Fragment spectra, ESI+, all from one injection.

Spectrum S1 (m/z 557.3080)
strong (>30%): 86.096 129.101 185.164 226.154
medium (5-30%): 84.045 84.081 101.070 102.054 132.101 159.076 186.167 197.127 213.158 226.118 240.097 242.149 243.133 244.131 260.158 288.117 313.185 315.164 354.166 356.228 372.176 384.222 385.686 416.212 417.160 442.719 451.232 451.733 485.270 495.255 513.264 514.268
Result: Small ions: 159.076 C6H11N2O3+, 102.054 C4H8NO2+, 101.070 C4H9N2O+, 86.096 C5H12N+, 84.081 C5H10N+, 84.045 C4H6NO+. Often a marker: 86.096 (leucine or isoleucine immonium); isomers are possible. No formula scored well. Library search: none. RT 201 s.

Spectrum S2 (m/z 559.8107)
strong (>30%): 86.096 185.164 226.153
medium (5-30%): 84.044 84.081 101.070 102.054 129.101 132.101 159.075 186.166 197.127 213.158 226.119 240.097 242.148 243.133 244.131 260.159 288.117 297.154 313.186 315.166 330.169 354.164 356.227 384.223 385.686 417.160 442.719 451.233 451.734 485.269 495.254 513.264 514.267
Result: Small ions: 102.054 C4H8NO2+, 101.070 C4H9N2O+, 86.096 C5H12N+, 84.081 C5H10N+, 84.044 C4H6NO+. Often a marker: 86.096 (leucine or isoleucine immonium); isomers are possible. No formula scored well. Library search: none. RT 202 s.

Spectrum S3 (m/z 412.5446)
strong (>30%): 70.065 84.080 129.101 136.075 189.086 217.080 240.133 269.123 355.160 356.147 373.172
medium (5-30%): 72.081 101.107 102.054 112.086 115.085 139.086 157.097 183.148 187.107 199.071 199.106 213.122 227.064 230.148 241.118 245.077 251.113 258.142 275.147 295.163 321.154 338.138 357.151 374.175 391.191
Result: Small ions: 115.085 C5H11N2O+, 102.054 C4H8NO2+, 101.107 C5H13N2+, 84.080 C5H10N+, 72.081 C4H10N+, 70.065 C4H8N+. Often a marker: 84.080 (lysine or pipecolate immonium), 70.065 (proline immonium); isomers are possible. No formula scored well. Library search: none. RT 203 s.

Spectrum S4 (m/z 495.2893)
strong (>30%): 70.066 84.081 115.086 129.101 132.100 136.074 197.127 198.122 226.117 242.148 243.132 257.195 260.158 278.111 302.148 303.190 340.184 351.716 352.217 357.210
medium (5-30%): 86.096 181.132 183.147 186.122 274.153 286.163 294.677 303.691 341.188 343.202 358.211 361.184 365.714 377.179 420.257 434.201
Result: Losses from the precursor: C2H5NO2 to 420.257. Small ions: 115.086 C5H11N2O+, 86.096 C5H12N+, 84.081 C5H10N+, 70.066 C4H8N+. Often a marker: 86.096 (leucine or isoleucine immonium), 84.081 (lysine or pipecolate immonium), 70.066 (proline immonium); isomers are possible. No formula scored well. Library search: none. RT 206 s.

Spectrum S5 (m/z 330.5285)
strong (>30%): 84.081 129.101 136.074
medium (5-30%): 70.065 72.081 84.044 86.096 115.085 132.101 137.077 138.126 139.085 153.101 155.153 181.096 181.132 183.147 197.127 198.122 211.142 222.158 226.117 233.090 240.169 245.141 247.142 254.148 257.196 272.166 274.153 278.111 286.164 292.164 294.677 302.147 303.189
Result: Small ions: 115.085 C5H11N2O+, 86.096 C5H12N+, 84.081 C5H10N+, 84.044 C4H6NO+, 72.081 C4H10N+, 70.065 C4H8N+. Often a marker: 86.096 (leucine or isoleucine immonium), 84.081 (lysine or pipecolate immonium), 84.044 (glutamate or glutamine fragment); isomers are possible. No formula scored well. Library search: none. RT 206 s.

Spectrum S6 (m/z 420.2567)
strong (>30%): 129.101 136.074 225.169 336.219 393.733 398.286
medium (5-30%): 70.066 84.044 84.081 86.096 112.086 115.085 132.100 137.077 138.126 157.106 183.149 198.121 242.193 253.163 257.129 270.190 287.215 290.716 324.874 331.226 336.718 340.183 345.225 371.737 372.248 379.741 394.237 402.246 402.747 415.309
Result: Losses from the precursor: H2O to 402.246, C2H5NO2 to 345.225. Small ions: 115.085 C5H11N2O+, 112.086 C5H10N3+, 86.096 C5H12N+, 84.081 C5H10N+, 84.044 C4H6NO+, 70.066 C4H8N+. Often a marker: 86.096 (leucine or isoleucine immonium), 84.081 (lysine or pipecolate immonium), 84.044 (glutamate or glutamine fragment); isomers are possible. No formula scored well. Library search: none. RT 207 s.

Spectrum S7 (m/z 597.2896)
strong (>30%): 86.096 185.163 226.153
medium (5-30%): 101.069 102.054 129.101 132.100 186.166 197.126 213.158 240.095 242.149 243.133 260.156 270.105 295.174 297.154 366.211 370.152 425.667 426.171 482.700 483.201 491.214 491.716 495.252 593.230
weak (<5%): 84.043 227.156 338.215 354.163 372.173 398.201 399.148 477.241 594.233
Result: Small ions: 102.054 C4H8NO2+, 86.096 C5H12N+. Often a marker: 86.096 (leucine or isoleucine immonium); isomers are possible. No formula scored well. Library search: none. RT 208 s.

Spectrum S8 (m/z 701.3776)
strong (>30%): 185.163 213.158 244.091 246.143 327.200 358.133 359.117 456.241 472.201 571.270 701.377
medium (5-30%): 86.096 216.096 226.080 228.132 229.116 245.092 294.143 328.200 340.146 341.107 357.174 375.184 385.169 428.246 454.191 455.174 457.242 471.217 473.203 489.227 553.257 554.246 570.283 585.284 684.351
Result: Likely formula C30H52N8O11 ([M+H]+, ion C30H53N8O11+). This scan alone may not settle the call. RT 211 s.
Assigned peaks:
m/z 86.096 C5H12N+
m/z 216.096 C6H12N6O3+•
m/z 340.146 C10H22N5O8+
m/z 553.257 C19H37N8O11+
m/z 554.246 C24H36N5O10+
m/z 571.270 C24H39N6O10+
m/z 585.284 C25H41N6O10+
m/z 684.351 C30H50N7O11+ (NH3 lost)
m/z 701.377 C30H53N8O11+ precursor

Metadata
Source given for the study: food fermentation metagenome
Acquired on: maXis
Preparation in this study: Standard ethanol extraction; C18 reversed-phase UHPLC on a Bruker maXis Impact, positive polarity LC-MS/MS.
Extract: ethanol
Material: feta cheese
Food category: Cheese_blend_of_milks_semi_hard_or_soft
Method: C18 RP-UHPLC, positive, maXis Impact
Title: GFOP - Food - Plate7 cheese
